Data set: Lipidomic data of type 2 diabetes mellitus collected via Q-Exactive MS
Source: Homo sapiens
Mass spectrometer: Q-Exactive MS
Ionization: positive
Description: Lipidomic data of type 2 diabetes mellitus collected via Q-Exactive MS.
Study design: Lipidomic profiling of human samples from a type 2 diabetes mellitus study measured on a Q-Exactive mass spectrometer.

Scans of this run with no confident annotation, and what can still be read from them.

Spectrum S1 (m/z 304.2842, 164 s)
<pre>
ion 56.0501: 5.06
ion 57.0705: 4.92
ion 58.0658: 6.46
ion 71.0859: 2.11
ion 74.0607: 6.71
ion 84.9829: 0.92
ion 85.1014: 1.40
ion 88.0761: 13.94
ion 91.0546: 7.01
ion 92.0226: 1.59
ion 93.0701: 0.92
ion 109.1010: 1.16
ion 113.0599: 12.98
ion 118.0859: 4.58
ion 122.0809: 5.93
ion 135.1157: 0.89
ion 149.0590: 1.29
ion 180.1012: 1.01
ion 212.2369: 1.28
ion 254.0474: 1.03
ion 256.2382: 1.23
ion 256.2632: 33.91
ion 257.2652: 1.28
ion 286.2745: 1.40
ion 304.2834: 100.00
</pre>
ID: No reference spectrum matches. No confident formula. By mass alone: 91.0546 C7H7+, 88.0761 C4H10NO+, 74.0607 C3H8NO+, 71.0859 C5H11+, 58.0658 C3H8N+, 57.0705 C4H9+, 56.0501 C3H6N+.

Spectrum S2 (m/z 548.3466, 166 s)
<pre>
ion 57.0707: 27.47 [C4H9+]
ion 58.0660: 6.99
ion 59.0499: 3.61
ion 71.0862: 25.27 [C5H11+]
ion 73.0654: 4.67 [C4H9O+]
ion 85.1016: 17.79 [C6H13+]
ion 87.0448: 2.22
ion 89.0602: 100.00 [C4H9O2+]
ion 92.0224: 3.16
ion 116.9683: 2.67
ion 117.0920: 2.21
ion 133.0860: 41.14 [C6H13O3+]
ion 140.1430: 2.82
ion 141.9962: 2.24
ion 177.1122: 10.61 [C8H17O4+]
ion 195.0361: 4.14
ion 257.2484: 3.59
ion 283.1751: 8.25 [C12H27O7+]
ion 285.1416: 2.36
ion 353.7334: 2.11
ion 411.9633: 2.00
ion 451.3626: 83.01
ion 452.3648: 9.13
ion 468.3897: 61.18
ion 469.3926: 4.36
</pre>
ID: [M+NH4]+ of C24H50O10S; a weak lead is CCCCCCCCCCCCOCCOCCOCCOCCOCCOCCOS(=O)(=O)O or something close to it. Likely class: Organic sulfuric acids and derivatives. Estimated probability 0.64.
Chance of each structure for C24H50O10S [M+NH4]+: CCCCCCCCCCCCOCCOCCOCCOCCOCCOCCOS(=O)(=O)O 0.64; not listed 0.36

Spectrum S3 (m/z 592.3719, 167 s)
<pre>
ion 57.0706: 18.07 [C4H9+]
ion 59.0500: 21.84 [C3H7O+]
ion 71.0862: 12.28 [C5H11+]
ion 83.0862: 3.86
ion 85.1015: 13.40 [C6H13+]
ion 86.0967: 13.26
ion 87.0446: 3.76
ion 89.0602: 83.20 [C4H9O2+]
ion 91.0546: 2.95
ion 92.0195: 5.59
ion 92.0245: 2.80
ion 103.0758: 5.05 [C5H11O2+]
ion 104.1071: 16.31
ion 116.9681: 35.11
ion 117.0914: 5.81 [C6H13O2+]
ion 133.0858: 39.65 [C6H13O3+]
ion 146.9817: 13.43
ion 177.1122: 10.83 [C8H17O4+]
ion 180.1013: 46.85
ion 181.1041: 5.19
ion 184.0735: 13.45 [C9H12O4+•]
ion 192.9642: 2.64
ion 195.0363: 32.15 [C9H9NO2S+•]
ion 196.0401: 4.02
ion 234.8322: 2.54
ion 289.2681: 2.65
ion 299.1388: 100.00
ion 300.1423: 30.91
ion 305.1861: 4.41
ion 488.0680: 3.23
ion 495.3897: 30.32 [C26H55O8+ (H3NO3S lost)]
ion 512.4156: 48.83
ion 513.4214: 3.45
ion 532.2499: 3.65
</pre>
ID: Tentative composition C26H58NO11S+. Estimated probability 0.64.

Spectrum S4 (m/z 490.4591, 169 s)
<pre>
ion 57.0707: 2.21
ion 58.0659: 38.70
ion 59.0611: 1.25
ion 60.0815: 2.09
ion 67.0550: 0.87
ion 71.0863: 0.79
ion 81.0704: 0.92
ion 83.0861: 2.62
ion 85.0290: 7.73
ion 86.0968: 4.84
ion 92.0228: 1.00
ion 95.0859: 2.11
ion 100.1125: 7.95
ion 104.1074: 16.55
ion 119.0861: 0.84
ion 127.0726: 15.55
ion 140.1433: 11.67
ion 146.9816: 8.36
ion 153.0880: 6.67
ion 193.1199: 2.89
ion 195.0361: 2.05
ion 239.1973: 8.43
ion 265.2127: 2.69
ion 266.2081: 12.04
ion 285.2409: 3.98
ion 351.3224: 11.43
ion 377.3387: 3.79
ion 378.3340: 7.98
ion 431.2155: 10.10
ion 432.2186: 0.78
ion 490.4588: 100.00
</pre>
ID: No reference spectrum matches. No confident formula. By mass alone: 140.1433 C9H18N+, 104.1074 C5H14NO+, 100.1125 C6H14N+, 95.0859 C7H11+, 86.0968 C5H12N+, 85.0290 C4H5O2+, 83.0861 C6H11+, 60.0815 C3H10N+.

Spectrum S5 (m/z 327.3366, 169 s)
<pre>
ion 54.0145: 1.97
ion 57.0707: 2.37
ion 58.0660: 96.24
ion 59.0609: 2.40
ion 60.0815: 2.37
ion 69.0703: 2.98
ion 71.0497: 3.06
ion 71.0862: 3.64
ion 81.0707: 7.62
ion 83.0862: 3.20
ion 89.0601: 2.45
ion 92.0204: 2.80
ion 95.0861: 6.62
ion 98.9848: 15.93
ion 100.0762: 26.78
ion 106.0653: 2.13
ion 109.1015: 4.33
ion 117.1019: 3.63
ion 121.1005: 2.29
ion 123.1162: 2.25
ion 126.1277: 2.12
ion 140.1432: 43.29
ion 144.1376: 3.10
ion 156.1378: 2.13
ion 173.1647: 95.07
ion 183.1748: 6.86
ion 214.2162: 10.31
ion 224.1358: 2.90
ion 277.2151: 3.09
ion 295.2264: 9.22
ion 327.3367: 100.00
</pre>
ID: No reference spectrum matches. No confident formula. By mass alone: 100.0762 C5H10NO+, 95.0861 C7H11+.

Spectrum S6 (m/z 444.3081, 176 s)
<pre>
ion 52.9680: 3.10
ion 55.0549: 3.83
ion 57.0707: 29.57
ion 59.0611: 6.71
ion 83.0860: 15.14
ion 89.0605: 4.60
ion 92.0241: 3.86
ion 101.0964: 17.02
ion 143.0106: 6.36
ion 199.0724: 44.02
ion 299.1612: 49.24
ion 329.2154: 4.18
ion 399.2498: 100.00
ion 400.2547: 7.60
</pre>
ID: The ion is C25H43NNaO4+. This ion alone may not settle the call.

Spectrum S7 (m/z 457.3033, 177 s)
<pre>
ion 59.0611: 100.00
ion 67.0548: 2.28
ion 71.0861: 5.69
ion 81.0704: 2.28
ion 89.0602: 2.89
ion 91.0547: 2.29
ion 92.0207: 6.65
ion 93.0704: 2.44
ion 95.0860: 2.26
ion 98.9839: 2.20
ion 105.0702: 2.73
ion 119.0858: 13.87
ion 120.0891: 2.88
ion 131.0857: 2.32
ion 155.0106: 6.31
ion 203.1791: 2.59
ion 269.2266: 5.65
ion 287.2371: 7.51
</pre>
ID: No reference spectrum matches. No confident formula. By mass alone: 119.0858 C9H11+, 71.0861 C5H11+.

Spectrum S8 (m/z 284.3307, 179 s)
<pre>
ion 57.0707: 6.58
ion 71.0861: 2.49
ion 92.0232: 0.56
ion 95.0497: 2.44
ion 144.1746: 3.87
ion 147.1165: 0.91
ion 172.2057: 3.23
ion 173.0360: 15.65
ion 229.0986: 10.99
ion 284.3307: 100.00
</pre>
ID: Tentative composition C19H42N+.
